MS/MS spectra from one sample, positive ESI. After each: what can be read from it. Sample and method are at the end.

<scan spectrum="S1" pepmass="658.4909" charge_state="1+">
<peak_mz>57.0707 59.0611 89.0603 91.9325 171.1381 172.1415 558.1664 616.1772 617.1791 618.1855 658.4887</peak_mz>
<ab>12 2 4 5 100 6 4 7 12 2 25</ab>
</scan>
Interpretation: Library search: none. Ranked ion formulas (unconfirmed): C36H68NO9+, score 0.18. Low-mass fragments fit 57.0707 C4H9+. Retention time: 312 s.

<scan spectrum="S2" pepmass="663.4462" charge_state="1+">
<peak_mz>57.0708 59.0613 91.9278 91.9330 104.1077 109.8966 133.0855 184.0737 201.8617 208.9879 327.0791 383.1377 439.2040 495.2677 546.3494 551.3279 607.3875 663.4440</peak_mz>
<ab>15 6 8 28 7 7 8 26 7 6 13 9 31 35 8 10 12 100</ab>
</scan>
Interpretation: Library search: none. Formula: undetermined. Mass differences fit C4H8 to 607.3875. Low-mass fragments fit 104.1077 C5H14NO+, 59.0613 C2H7N2+, 57.0708 C4H9+. Commonly read as 104.1077 (choline), though other structures fit. Retention time: 317 s.

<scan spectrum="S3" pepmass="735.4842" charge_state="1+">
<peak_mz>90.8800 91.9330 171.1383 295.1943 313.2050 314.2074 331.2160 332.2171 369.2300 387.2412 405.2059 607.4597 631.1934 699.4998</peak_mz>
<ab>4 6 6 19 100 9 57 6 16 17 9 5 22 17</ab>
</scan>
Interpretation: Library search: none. Ranked ion formulas (unconfirmed): C45H67O8+, score 0.13. Retention time: 317 s.

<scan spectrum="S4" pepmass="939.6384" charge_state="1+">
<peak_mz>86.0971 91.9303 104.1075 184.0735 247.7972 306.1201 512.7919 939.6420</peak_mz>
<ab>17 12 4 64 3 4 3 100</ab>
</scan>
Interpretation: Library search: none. Formula: undetermined. Low-mass fragments fit 104.1075 C5H14NO+, 86.0971 C5H12N+. Retention time: 399 s.

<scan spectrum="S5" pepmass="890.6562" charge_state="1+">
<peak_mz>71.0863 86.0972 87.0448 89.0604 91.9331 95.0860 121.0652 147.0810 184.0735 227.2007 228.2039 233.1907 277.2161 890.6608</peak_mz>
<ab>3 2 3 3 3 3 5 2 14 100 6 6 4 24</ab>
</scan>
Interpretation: [M+NH4]+ of C48H88O13; a weak lead is CCCCCCCCCCCC(=O)OCCOCCOCCOCCOCCOCCOCCOCCOCCOCCOCCOc1ccc(CCCCCCCC)cc1 or something close to it. Likely class: Benzene and substituted derivatives. Retention time: 406 s.
Possible structures for C48H88O13 [M+NH4]+ (probability): CCCCCCCCCCCC(=O)OCCOCCOCCOCCOCCOCCOCCOCCOCCOCCOCCOc1ccc(CCCCCCCC)cc1, p=65%; something else, p=35%
Annotated peaks: 890.6608 C48H92NO13+ (precursor); 277.2161 C18H29O2+; 233.1907 C16H25O+; 227.2007 C14H27O2+; 121.0652 C8H9O+

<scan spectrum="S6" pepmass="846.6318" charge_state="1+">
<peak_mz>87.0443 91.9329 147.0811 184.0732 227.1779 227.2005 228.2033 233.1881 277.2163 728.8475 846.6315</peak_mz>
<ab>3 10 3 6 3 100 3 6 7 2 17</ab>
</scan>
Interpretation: Likely CCCCCCCCCCCC(=O)OCCOCCOCCOCCOCCOCCOCCOCCOCCOCCOc1ccc(CCCCCCCC)cc1 or a close isomer (C46H84O12, [M+NH4]+). Likely class: Benzene and substituted derivatives. Retention time: 417 s.
Possible structures for C46H84O12 [M+NH4]+ (probability): CCCCCCCCCCCC(=O)OCCOCCOCCOCCOCCOCCOCCOCCOCCOCCOc1ccc(CCCCCCCC)cc1, p=73%; something else, p=27%
Annotated peaks: 846.6315 C46H88NO12+ (precursor); 277.2163 C18H29O2+; 227.2005 C14H27O2+

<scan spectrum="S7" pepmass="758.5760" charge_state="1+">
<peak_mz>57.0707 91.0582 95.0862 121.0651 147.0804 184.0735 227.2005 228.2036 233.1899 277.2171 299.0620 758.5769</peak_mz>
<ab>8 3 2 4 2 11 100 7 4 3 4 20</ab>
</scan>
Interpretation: Likely CCCCCCCCCCCC(=O)OCCOCCOCCOCCOCCOCCOCCOCCOc1ccc(CCCCCCCC)cc1 or a close isomer (C42H76O10, [M+NH4]+). Likely class: Benzene and substituted derivatives. Retention time: 452 s.
Possible structures for C42H76O10 [M+NH4]+ (probability): CCCCCCCCCCCC(=O)OCCOCCOCCOCCOCCOCCOCCOCCOc1ccc(CCCCCCCC)cc1, p=74%; something else, p=26%
Annotated peaks: 758.5769 C42H80NO10+ (precursor); 233.1899 C16H25O+; 227.2005 C14H27O2+; 57.0707 C4H9+

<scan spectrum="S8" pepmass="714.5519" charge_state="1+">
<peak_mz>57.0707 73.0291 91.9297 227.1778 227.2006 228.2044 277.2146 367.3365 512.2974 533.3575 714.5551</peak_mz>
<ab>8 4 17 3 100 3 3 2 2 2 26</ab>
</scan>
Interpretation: [M+NH4]+ of C40H72O9; a weak lead is CCCCCCCCCCCC(=O)OCCOCCOCCOCCOCCOCCOCCOc1ccc(CCCCCCCC)cc1 or something close to it. Likely class: Benzene and substituted derivatives. Retention time: 468 s.
Possible structures for C40H72O9 [M+NH4]+ (probability): CCCCCCCCCCCC(=O)OCCOCCOCCOCCOCCOCCOCCOc1ccc(CCCCCCCC)cc1, p=69%; something else, p=31%
Annotated peaks: 714.5551 C40H76NO9+ (precursor); 227.2006 C14H27O2+; 73.0291 C3H5O2+; 57.0707 C4H9+

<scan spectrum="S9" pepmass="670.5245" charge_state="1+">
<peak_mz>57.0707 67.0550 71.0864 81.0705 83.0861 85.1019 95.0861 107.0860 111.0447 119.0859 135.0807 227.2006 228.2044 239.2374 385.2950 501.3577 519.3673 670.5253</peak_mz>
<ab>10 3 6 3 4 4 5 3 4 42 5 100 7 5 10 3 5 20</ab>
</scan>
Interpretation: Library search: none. Ranked ion formulas (unconfirmed): C38H72NO8+, score 0.43. Low-mass fragments fit 71.0864 C5H11+, 57.0707 C4H9+. Retention time: 499 s.

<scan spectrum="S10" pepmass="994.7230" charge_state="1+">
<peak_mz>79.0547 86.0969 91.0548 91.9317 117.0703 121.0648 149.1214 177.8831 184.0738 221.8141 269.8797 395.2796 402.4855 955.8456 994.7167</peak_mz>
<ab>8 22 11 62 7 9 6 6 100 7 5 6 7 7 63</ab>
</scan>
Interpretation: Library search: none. Formula: undetermined. Low-mass fragments fit 91.0548 C7H7+, 86.0969 C5H12N+, 79.0547 C6H7+. Retention time: 513 s.

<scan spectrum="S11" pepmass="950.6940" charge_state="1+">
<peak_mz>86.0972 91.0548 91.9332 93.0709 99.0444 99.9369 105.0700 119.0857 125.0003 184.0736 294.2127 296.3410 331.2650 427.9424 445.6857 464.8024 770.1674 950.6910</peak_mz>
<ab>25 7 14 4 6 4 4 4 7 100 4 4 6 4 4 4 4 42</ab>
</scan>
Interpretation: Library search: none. Formula: undetermined. Low-mass fragments fit 91.0548 C7H7+, 86.0972 C5H12N+. Retention time: 529 s.

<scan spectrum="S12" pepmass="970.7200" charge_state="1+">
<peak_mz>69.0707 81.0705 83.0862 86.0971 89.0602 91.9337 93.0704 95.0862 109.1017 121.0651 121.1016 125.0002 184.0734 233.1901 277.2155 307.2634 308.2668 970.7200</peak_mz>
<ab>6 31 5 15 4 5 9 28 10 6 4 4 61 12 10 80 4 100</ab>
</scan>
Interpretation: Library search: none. Formula: undetermined. Low-mass fragments fit 109.1017 C8H13+, 95.0862 C7H11+, 93.0704 C7H9+, 89.0602 C4H9O2+, 86.0971 C5H12N+, 83.0862 C6H11+, 81.0705 C6H9+, 69.0707 C5H9+. Retention time: 537 s.

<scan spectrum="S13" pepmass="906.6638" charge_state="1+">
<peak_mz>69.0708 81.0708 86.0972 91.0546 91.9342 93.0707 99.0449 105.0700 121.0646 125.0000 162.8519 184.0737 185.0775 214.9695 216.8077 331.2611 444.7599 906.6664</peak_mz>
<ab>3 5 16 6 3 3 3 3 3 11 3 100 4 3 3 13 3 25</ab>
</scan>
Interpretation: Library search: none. Formula: undetermined. Low-mass fragments fit 91.0546 C7H7+, 86.0972 C5H12N+. Retention time: 548 s.

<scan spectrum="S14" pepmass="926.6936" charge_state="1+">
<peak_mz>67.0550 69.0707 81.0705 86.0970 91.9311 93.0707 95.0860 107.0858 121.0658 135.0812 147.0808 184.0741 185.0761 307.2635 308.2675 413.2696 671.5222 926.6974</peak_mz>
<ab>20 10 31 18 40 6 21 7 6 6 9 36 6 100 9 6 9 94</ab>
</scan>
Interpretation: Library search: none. Formula: undetermined. Low-mass fragments fit 95.0860 C7H11+, 93.0707 C7H9+, 86.0970 C5H12N+, 81.0705 C6H9+, 69.0707 C5H9+, 67.0550 C5H7+. Retention time: 562 s.

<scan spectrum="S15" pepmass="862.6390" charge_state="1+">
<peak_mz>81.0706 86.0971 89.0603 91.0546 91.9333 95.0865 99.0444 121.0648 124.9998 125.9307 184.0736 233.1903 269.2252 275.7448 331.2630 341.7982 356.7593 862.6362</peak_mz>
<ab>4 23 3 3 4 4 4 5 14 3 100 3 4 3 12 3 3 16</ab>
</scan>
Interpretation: Likely formula C50H88NO8P ([M+H]+, ion C50H89NO8P+). Retention time: 578 s.
Annotated peaks: 862.6362 C50H89NO8P+ (precursor); 331.2630 C22H35O2+; 184.0736 C5H15NO4P+; 124.9998 C2H6O4P+; 121.0648 C8H9O+; 86.0971 C5H12N+; 81.0706 C6H9+

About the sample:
Sample origin: Homo sapiens
Instrument: Q-Exactive
Preparation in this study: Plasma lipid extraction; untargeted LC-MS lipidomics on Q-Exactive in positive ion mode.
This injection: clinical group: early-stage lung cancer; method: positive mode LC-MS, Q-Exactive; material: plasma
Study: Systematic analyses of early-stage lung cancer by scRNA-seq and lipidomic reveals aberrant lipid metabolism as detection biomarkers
